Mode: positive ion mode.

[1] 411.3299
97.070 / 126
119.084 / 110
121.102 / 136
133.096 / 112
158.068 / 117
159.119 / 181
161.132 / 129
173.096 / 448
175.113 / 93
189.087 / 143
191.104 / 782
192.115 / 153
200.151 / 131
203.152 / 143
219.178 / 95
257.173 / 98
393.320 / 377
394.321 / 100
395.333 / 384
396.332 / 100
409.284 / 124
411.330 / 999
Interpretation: Fragments with one fitting formula: 161.132 C12H17+. No confident formula. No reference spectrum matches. RT = 7.7 min

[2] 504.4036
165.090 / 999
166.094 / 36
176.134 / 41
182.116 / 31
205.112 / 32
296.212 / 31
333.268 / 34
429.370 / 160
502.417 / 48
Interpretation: Tentative composition C31H54NO4+. (p = 0.57). RT = 8.9 min.
Fragment ions: 165.090 C10H13O2+ | 429.370 C29H49O2+

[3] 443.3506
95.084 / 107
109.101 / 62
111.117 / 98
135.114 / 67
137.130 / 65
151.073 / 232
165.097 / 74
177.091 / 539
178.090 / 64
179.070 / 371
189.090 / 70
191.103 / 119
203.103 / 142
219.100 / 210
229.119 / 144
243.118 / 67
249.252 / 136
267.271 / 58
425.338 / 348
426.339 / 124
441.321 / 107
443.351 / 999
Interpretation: Tentative composition C29H47O3+. (p = 0.83). RT = 8.5 min.
Fragment ions: 109.101 C8H13+ | 111.117 C8H15+ | 177.091 C11H13O2+ | 179.070 C10H11O3+ | 189.090 C12H13O2+ | 219.100 C13H15O3+ | 425.338 C29H45O2+ | 443.351 precursor

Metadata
Source: Homo sapiens
Mass spectrometer: maXis impact HD
Study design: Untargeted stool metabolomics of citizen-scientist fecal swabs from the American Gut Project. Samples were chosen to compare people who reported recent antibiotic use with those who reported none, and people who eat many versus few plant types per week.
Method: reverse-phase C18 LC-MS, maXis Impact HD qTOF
Extract: 90% ethanol-water
Material: stool (fecal swab)
Project: American Gut Phase 1 - Metabolomics
Accession: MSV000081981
